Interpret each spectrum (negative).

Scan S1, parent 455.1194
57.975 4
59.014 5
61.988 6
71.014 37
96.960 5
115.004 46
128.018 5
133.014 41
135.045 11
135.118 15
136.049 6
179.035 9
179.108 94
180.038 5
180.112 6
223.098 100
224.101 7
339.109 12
Tentative composition C20H23O12-. Confidence 0.74. Collision energy 27.5.
Peak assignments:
  59.014: C2H3O2-
  71.014: C3H3O2-
  115.004: C4H3O4-
  133.014: C4H5O5-
  135.045: C8H7O2-
  135.118: C10H15-
  179.035: C9H7O4-
  179.108: C11H15O2-
  223.098: C12H15O4-
  339.109: C16H19O8- loss of C4H4O4

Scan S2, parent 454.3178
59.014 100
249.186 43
Formula candidates: C25H44NO6- (80% of fragment height). Under C25H44NO6-: fragments: 249.186 C16H25O2-, 59.014 C2H3O2-. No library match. Collision energy 27.5.

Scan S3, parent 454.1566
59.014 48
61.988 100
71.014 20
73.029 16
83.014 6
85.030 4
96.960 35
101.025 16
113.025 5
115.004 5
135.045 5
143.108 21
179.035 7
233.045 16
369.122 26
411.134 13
Fragments with one fitting formula: 143.108 C8H15O2-, 115.004 C4H3O4-, 101.025 C4H5O3-, 83.014 C4H3O2-, 73.029 C3H5O2-, 71.014 C3H3O2-, 59.014 C2H3O2-. No formula scored well. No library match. Collision energy 27.5.

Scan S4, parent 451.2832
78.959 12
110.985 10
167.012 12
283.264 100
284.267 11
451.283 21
[M-H]- of C22H45O7P; probably CCCCCCCCCCCCCCCCCC(=O)OCC(O)COP(=O)(O)OC or a near isomer. Likely class: Glycerophospholipids. Confidence 0.72. Collision energy 27.5.
Peak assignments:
  78.959: O3P-
  110.985: CH4O4P-
  167.012: C4H8O5P-
  283.264: C18H35O2- loss of C4H9O5P
  451.283: C22H44O7P- precursor
Candidates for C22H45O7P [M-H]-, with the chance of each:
  CCCCCCCCCCCCCCCCCC(=O)OCC(O)COP(=O)(O)OC: 0.72
  CCCCCCCCCCCCCCCCCC(=O)OC(CO)COP(=O)(O)OC (in silico): 0.03
  not listed: 0.25

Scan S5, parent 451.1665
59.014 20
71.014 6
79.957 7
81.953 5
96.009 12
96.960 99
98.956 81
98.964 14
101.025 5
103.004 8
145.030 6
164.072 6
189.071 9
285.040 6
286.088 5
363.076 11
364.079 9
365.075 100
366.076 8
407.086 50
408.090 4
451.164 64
Fragments with one fitting formula: 103.004 C3H3O4-, 96.009 C4H2NO2-, 71.014 C3H3O2-, 59.014 C2H3O2-. No formula scored well. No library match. Collision energy 27.5.

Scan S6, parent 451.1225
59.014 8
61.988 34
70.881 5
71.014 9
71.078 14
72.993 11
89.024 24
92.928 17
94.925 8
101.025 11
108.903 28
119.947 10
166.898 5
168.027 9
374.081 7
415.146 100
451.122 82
Precursor loses HCl to 415.146. Fragments with one fitting formula: 101.025 C4H5O3-, 89.024 C3H5O3-, 72.993 C2HO3-, 71.014 C3H3O2-, 59.014 C2H3O2-. No formula scored well. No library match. Collision energy 27.5.

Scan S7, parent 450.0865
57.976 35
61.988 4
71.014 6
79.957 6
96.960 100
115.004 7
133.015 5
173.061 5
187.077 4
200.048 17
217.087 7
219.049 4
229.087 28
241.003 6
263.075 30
Formula candidates: C20H20NO9S- (89% of fragment height). The first would be C20H21NO9S as [M-H]-. Under C20H20NO9S-: fragments: 263.075 C14H15O3S-, 241.003 C6H9O8S-, 229.087 C14H13O3-, 219.049 C12H11O2S-, 217.087 C13H13O3-, 187.077 C12H11O2-, 173.061 C11H9O2-, 133.015 C4H5O5-, 115.004 C4H3O4-, 96.960 HO4S-, 71.014 C3H3O2-, 57.976 CNS-. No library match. Collision energy 27.5.

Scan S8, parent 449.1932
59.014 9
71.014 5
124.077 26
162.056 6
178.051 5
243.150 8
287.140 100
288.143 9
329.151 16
Likely formula C22H30N2O8 ([M-H]-, ion C22H29N2O8-). Confidence 0.87. Collision energy 27.5.
Peak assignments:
  59.014: C2H3O2-
  71.014: C3H3O2-
  124.077: C7H10NO-
  162.056: C9H8NO2-
  178.051: C9H8NO3-
  243.150: C15H19N2O-
  287.140: C16H19N2O3- loss of C6H10O5
  329.151: C18H21N2O4- loss of C4H8O4

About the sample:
Study organism: Raphanus sativus
MS platform: Q Exactive
Dataset: Reference metabolome of Raphanus sativus, several tissues, redundant spectra removed
